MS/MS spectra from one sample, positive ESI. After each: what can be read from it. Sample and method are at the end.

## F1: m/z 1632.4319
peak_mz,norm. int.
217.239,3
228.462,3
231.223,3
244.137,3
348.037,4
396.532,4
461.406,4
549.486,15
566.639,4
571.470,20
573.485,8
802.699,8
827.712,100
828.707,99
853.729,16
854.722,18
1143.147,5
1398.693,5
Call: The ion is C102H192NaO12+. Another ion of the same compound would help confirm this. Some main peaks are unassigned, so the spectrum may be mixed. RT 25.6 min. Energy setting: 30.

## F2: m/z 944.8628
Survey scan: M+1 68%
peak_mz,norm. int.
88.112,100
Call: Tentative composition C60H114NO6+. Estimated probability 0.82. RT 25.4 min. Energy setting: 30.

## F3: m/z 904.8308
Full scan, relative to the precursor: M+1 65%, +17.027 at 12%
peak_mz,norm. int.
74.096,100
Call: Tentative composition C57H110NO6+. Estimated probability 0.83. RT 25.5 min. Energy setting: 30.

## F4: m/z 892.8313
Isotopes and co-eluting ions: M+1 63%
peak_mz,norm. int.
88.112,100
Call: Tentative composition C56H110NO6+. Estimated probability 0.77. RT 25.6 min. Energy setting: 30.

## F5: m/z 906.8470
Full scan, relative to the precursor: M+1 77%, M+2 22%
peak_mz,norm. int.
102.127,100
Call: Tentative composition C57H112NO6+. Likely class: Glycerolipids. Estimated probability 0.84. RT 25.6 min. Energy setting: 30.

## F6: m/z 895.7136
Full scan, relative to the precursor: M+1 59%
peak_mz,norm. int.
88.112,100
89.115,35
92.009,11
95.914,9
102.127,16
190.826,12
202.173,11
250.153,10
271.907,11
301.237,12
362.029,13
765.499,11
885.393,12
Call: The ion is C55H100KO6+. Another ion of the same compound would help confirm this. Some main peaks are unassigned, so the spectrum may be mixed. RT 25.4 min. Energy setting: 30.

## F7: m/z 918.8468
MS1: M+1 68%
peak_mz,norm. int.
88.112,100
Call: Tentative composition C58H112NO6+. A better scan would help confirm this. Estimated probability 0.87. RT 25.5 min. Energy setting: 30.

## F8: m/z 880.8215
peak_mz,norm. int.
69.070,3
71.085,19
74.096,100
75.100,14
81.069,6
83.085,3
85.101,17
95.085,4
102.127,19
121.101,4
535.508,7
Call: Tentative composition C55H108NO6+. What was isolated is the M+2 isotope of that ion. Estimated probability 0.74. The spectrum may be mixed. RT 25.5 min. Energy setting: 30.

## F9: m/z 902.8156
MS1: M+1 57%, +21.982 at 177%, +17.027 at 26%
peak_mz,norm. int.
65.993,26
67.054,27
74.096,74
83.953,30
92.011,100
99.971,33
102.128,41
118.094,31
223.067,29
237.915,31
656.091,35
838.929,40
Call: The ion is C57H108NO6+. Some main peaks are unassigned, so the spectrum may be mixed. RT 25.4 min. Energy setting: 30.

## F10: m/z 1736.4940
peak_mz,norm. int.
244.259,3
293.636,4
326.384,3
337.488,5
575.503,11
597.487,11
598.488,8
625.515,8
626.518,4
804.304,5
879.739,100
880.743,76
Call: Tentative composition C110H200NaO12+. Another ion of the same compound would help confirm this. Some main peaks are unassigned, so the spectrum may be mixed. RT 25.4 min. Energy setting: 30.

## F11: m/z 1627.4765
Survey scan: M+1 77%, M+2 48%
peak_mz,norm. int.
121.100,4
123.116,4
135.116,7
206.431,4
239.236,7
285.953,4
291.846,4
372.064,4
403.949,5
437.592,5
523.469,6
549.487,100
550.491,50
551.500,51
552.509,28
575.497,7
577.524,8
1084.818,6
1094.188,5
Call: The ion is C102H196NO12+. Another ion of the same compound would help confirm this. Some main peaks are unassigned, so the spectrum may be mixed. RT 25.6 min. Energy setting: 30.

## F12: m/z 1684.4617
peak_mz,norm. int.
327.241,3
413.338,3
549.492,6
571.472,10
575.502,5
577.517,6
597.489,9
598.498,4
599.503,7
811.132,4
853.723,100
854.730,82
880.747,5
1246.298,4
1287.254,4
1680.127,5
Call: Tentative composition C106H196NaO12+. Another ion of the same compound would help confirm this. Some main peaks are unassigned, so the spectrum may be mixed. RT 25.4 min. Energy setting: 30.

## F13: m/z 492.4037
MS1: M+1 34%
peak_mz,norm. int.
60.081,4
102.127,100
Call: Tentative composition C30H54NO4+. Estimated probability 0.81. RT 25.4 min. Energy setting: 30.

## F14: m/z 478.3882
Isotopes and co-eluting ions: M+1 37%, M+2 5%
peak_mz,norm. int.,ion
88.112,100,C5H14N+
Call: Tentative composition C29H52NO4+. A better scan would help confirm this. Estimated probability 0.88. RT 25.4 min. Energy setting: 30.

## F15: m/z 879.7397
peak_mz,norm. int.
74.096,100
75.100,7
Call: The ion is C55H100NaO6+. A better scan would help confirm this. Some main peaks are unassigned, so the spectrum may be mixed. The spectrum may be mixed. RT 25.5 min. Energy setting: 30.

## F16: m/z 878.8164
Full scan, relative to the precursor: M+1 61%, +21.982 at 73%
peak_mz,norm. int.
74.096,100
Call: Tentative composition C55H108NO6+. Estimated probability 0.83. RT 25.6 min. Energy setting: 30.

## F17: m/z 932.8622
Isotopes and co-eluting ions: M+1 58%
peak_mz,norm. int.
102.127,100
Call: Tentative composition C59H114NO6+. Estimated probability 0.80. RT 25.5 min. Energy setting: 30.

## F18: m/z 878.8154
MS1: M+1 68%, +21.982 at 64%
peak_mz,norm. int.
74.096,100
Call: Tentative composition C55H108NO6+. Estimated probability 0.84. RT 25.5 min. Energy setting: 30.

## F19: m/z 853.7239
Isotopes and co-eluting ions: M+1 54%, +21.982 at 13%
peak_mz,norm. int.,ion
67.054,11,C5H7+
69.070,17,C5H9+
71.085,18,C5H11+
81.070,24,C6H9+
83.085,22,C6H11+
85.101,11,C6H13+
92.011,23,
95.085,31,C7H11+
97.101,13,C7H13+
109.101,14,C8H13+
111.117,5,C8H15+
121.101,12,C9H13+
123.117,9,C9H15+
135.117,8,C10H15+
149.133,6,C11H17+
549.490,15,
571.470,22,
575.500,17,
577.518,13,C37H69O4+
597.485,20,C37H66NaO4+
599.495,18,
853.719,100,C53H98NaO6+ precursor
Call: Tentative composition C53H98NaO6+. RT 25.4 min. Energy setting: 30.

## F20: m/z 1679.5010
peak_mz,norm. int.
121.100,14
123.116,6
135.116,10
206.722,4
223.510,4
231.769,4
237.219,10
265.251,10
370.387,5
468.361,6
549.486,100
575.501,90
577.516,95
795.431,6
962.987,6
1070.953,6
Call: Tentative composition C106H200NO12+. Another ion of the same compound would help confirm this. Some main peaks are unassigned, so the spectrum may be mixed. RT 25.4 min. Energy setting: 30.

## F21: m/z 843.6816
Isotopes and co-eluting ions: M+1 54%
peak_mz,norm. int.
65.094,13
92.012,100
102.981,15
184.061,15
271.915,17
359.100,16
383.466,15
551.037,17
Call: Tentative composition C51H96KO6+. Another ion of the same compound would help confirm this. Some main peaks are unassigned, so the spectrum may be mixed. RT 25.5 min. Energy setting: 30.

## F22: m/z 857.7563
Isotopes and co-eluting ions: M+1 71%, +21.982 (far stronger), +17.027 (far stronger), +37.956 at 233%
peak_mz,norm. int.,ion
67.054,43,C5H7+
69.070,71,C5H9+
73.064,21,C4H9O+
81.070,90,C6H9+
83.086,74,C6H11+
85.102,18,
93.070,23,C7H9+
95.085,100,C7H11+
97.101,64,C7H13+
107.086,20,C8H11+
109.101,58,C8H13+
111.117,34,C8H15+
121.101,69,C9H13+
123.117,26,C9H15+
135.116,45,C10H15+
149.133,22,C11H17+
196.802,19,
252.014,24,
272.957,21,
319.666,21,
575.497,85,
603.536,39,
Call: C55H101O6+; most likely C55H100O6 as [M+H]+. No structure assigned. A better scan would help confirm this. Estimated probability 0.75. RT 25.4 min. Energy setting: 30.

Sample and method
Organism or sample type: Mus musculus
Acquired on: Thermo Q Exactive Orbitrap
Preparation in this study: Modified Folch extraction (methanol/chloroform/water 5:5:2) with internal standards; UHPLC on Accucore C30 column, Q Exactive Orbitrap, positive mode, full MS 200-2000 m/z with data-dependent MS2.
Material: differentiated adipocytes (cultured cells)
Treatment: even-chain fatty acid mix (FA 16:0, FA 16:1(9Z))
Strain: 3T3-L1
Dose: 100 uM
Time: 96 h
Genotype: wild type
Data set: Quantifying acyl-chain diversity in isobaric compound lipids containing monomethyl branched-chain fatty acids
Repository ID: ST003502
